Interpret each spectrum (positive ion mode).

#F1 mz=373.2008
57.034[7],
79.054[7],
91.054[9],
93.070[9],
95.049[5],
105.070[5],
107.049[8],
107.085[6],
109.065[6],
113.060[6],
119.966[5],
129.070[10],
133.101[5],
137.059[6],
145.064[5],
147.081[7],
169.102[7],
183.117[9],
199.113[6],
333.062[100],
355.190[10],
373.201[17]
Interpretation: The ion is C22H29O5+. RT = 215 s

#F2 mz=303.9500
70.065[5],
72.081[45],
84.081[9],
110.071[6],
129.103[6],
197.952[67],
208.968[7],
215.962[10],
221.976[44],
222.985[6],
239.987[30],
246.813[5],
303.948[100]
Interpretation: Reads as inorganic or metal-containing ion. RT = 20 s

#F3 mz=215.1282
57.034[7] "C3H5O+ (C8H14O3 lost)",
67.055[9] "C5H7+ (C6H12O4 lost)",
69.070[2],
72.081[1],
74.097[2],
84.960[24],
87.105[1],
93.070[1],
95.086[100] "C7H11+ (C4H8O4 lost)",
96.089[3],
97.065[2],
102.970[2],
123.081[2],
141.070[2],
141.091[7] "C8H13O2+ (C3H6O2 lost)",
158.928[19],
159.102[9] "C8H15O3+ (C3H4O lost)",
176.939[17],
194.949[2],
197.048[1],
204.934[10],
215.128[16] "C11H19O4+ precursor"
Interpretation: Ion C11H19O4+, likely [M+H]+ of C11H18O4; structure open. This scan alone may not settle the call. RT = 167 s

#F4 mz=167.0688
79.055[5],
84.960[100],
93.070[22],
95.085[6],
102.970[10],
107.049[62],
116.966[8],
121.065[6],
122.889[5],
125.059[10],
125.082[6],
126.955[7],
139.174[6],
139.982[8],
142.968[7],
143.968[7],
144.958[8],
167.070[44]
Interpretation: Best ion formula, uncertain: C9H11O3+. RT = 115 s

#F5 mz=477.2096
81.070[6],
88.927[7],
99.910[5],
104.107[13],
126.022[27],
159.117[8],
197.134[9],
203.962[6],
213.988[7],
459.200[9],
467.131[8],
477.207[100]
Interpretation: Losses from the precursor: H2O to 459.200. Low-mass fragments fit 159.117 C12H15+, 104.107 C5H14NO+, 81.070 C6H9+. Possible markers: 104.107 (choline). No confident formula. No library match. RT = 242 s

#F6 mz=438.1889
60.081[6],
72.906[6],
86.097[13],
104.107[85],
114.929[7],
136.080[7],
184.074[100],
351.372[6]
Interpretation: Low-mass fragments fit 104.107 C5H14NO+, 86.097 C5H12N+, 60.081 C3H10N+. Possible markers: 104.107 (choline). Candidate ion formulas, none certain: C23H29NNaO6+ (71% of fragment height). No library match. RT = 91 s

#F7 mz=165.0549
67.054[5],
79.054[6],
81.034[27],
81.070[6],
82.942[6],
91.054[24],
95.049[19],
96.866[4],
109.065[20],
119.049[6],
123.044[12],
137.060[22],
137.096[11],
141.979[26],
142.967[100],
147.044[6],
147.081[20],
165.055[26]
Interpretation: The ion is C9H9O3+. RT = 118 s

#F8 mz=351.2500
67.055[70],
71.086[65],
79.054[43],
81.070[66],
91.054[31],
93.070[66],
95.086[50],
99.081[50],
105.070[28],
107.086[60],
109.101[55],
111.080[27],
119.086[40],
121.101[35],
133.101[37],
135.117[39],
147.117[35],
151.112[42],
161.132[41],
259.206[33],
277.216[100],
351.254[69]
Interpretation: Low-mass fragments fit 151.112 C10H15O+, 147.117 C11H15+, 135.117 C10H15+, 133.101 C10H13+, 121.101 C9H13+, 119.086 C9H11+, 111.080 C7H11O+, 109.101 C8H13+, 107.086 C8H11+, 105.070 C8H9+, 99.081 C6H11O+, 95.086 C7H11+, 93.070 C7H9+, 91.054 C7H7+, 81.070 C6H9+, 79.054 C6H7+, 71.086 C5H11+, 67.055 C5H7+. Possible markers: 91.054 (benzyl or tropylium). Candidate ion formulas, none certain: C19H36NaO4+ (100% of fragment height). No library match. RT = 248 s

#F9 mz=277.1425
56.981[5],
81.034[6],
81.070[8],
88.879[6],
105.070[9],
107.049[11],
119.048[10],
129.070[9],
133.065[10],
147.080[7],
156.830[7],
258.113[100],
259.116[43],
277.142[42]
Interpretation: Low-mass fragments fit 129.070 C10H9+, 105.070 C8H9+, 81.070 C6H9+, 81.034 C5H5O+. No confident formula. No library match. RT = 203 s

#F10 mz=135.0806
54.920[6],
55.018[7] "C3H3O+ (C6H8 lost)",
55.935[43],
70.098[6],
71.930[6],
72.937[34],
76.933[8],
79.055[47] "C6H7+ (C3H4O lost)",
84.869[6],
90.948[22],
91.055[29] "C7H7+ (C2H4O lost)",
93.057[6],
93.070[7] "C7H9+ (C2H2O lost)",
107.049[71] "C7H7O+ (C2H4 lost)",
107.085[26] "C8H11+ (CO lost)",
107.951[8],
111.868[5],
115.054[6],
117.070[22] "C9H9+ (H2O lost)",
117.960[12],
126.106[6],
135.081[100] "C9H11O+ precursor"
Interpretation: The ion is C9H11O+. This scan alone may not settle the call. RT = 116 s

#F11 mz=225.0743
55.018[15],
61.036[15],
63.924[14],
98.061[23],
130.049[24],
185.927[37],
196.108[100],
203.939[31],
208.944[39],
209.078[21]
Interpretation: Low-mass fragments fit 130.049 C5H8NO3+, 55.018 C3H3O+. No confident formula. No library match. RT = 40 s

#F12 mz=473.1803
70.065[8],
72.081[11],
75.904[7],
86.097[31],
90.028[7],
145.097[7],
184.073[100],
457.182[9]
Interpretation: Low-mass fragments fit 145.097 C6H13N2O2+, 86.097 C5H12N+, 72.081 C4H10N+, 70.065 C4H8N+. No confident formula. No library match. RT = 217 s

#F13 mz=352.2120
53.032[2],
68.903[2],
104.107[4],
107.049[2],
109.903[3],
221.164[6],
252.018[3],
274.179[10],
279.050[3],
302.175[76] "C18H24NO3+ (CH6O2 lost)",
303.177[5],
320.186[100] "C18H26NO4+ (CH4O lost)",
321.189[11],
335.148[4],
352.215[3] "C19H30NO5+ precursor"
Interpretation: Ion C19H30NO5+, likely [M+H]+ of C19H29NO5; structure open. RT = 195 s

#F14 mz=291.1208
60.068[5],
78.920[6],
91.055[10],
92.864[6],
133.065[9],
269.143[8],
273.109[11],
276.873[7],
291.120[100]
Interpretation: Best ion formula, uncertain: C14H20NaO5+. RT = 191 s

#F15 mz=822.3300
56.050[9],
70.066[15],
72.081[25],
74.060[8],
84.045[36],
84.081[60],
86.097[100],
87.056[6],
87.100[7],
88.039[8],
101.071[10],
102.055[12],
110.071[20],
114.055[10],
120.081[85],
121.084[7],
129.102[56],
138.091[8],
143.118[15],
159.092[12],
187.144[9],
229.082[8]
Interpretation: Low-mass fragments fit 159.092 C10H11N2+, 143.118 C7H15N2O+, 138.091 C8H12NO+, 129.102 C6H13N2O+, 120.081 C8H10N+, 114.055 C5H8NO2+, 110.071 C5H8N3+, 102.055 C4H8NO2+, 101.071 C4H9N2O+, 88.039 C3H6NO2+, 87.056 C3H7N2O+, 86.097 C5H12N+, 84.081 C5H10N+, 84.045 C4H6NO+, 74.060 C3H8NO+, 72.081 C4H10N+, 70.066 C4H8N+, 56.050 C3H6N+. Possible markers: 120.081 (phenylalanine immonium), 110.071 (histidine immonium), 84.081 (lysine or pipecolate immonium). No confident formula. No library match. RT = 253 s

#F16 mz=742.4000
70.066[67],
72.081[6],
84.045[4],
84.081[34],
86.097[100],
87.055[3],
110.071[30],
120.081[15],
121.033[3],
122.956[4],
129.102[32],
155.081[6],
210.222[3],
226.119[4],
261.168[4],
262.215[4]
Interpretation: Low-mass fragments fit 129.102 C6H13N2O+, 120.081 C8H10N+, 110.071 C5H8N3+, 86.097 C5H12N+, 84.081 C5H10N+, 72.081 C4H10N+, 70.066 C4H8N+. Possible markers: 120.081 (phenylalanine immonium), 110.071 (histidine immonium), 86.097 (leucine or isoleucine immonium). No confident formula. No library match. RT = 226 s

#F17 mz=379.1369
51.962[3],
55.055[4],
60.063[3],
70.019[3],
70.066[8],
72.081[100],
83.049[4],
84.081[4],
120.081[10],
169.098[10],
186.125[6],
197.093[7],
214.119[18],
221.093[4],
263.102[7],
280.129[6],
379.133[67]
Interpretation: Low-mass fragments fit 169.098 C8H13N2O2+, 120.081 C8H10N+, 72.081 C4H10N+, 70.066 C4H8N+. No confident formula. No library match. RT = 145 s

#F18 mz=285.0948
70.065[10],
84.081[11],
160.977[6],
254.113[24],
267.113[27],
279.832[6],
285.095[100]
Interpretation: Low-mass fragments fit 84.081 C5H10N+, 70.065 C4H8N+. Possible markers: 84.081 (lysine or pipecolate immonium), 70.065 (proline immonium). No confident formula. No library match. RT = 32 s

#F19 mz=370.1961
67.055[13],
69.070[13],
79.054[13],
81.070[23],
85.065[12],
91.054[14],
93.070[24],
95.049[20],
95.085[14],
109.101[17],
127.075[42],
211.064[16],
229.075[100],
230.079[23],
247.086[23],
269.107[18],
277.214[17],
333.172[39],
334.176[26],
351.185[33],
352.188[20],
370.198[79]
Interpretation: Losses from the precursor: 2 H2O to 334.176. Low-mass fragments fit 127.075 C7H11O2+, 109.101 C8H13+, 95.085 C7H11+, 95.049 C6H7O+, 93.070 C7H9+, 91.054 C7H7+, 85.065 C5H9O+, 81.070 C6H9+, 79.054 C6H7+, 69.070 C5H9+, 67.055 C5H7+. No confident formula. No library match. RT = 266 s

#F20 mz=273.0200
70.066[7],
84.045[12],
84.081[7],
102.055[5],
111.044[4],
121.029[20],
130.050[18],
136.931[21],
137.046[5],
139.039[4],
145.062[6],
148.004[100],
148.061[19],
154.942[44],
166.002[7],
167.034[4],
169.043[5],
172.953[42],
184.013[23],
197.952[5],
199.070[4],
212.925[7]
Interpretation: Low-mass fragments fit 70.066 C4H8N+. No confident formula. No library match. RT = 19 s

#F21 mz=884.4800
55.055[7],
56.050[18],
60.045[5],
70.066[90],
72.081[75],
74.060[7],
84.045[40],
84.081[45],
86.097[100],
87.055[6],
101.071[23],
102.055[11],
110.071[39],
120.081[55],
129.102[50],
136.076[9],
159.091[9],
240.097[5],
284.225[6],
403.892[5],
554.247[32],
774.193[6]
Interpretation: Low-mass fragments fit 159.091 C10H11N2+, 136.076 C8H10NO+, 129.102 C6H13N2O+, 120.081 C8H10N+, 110.071 C5H8N3+, 102.055 C4H8NO2+, 101.071 C4H9N2O+, 87.055 C3H7N2O+, 86.097 C5H12N+, 84.081 C5H10N+, 84.045 C4H6NO+, 74.060 C3H8NO+, 72.081 C4H10N+, 70.066 C4H8N+, 60.045 C2H6NO+, 56.050 C3H6N+, 55.055 C4H7+. Possible markers: 120.081 (phenylalanine immonium), 110.071 (histidine immonium), 86.097 (leucine or isoleucine immonium). No confident formula. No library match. RT = 265 s

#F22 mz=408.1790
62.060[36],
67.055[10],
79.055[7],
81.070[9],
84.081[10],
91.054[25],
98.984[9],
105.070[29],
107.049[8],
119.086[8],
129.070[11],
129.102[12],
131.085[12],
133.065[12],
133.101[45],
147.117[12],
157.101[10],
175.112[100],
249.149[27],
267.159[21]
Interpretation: Losses from the precursor: C2H8NO4P to 267.159. Low-mass fragments fit 157.101 C12H13+, 147.117 C11H15+, 133.101 C10H13+, 131.085 C10H11+, 129.102 C6H13N2O+, 129.070 C10H9+, 119.086 C9H11+, 107.049 C7H7O+, 105.070 C8H9+, 91.054 C7H7+, 84.081 C5H10N+, 81.070 C6H9+, 79.055 C6H7+, 67.055 C5H7+, 62.060 C2H8NO+. Possible markers: 91.054 (benzyl or tropylium). Candidate ion formulas, none certain: C24H26NO5+ (92% of fragment height). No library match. RT = 188 s

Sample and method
Organism: Mus musculus
MS platform: Q Exactive
Preparation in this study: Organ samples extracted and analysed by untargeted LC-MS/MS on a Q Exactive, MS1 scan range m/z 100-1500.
Sex: female
Material: heart
Project: ABX 3D Mouse Plates 22-28
MassIVE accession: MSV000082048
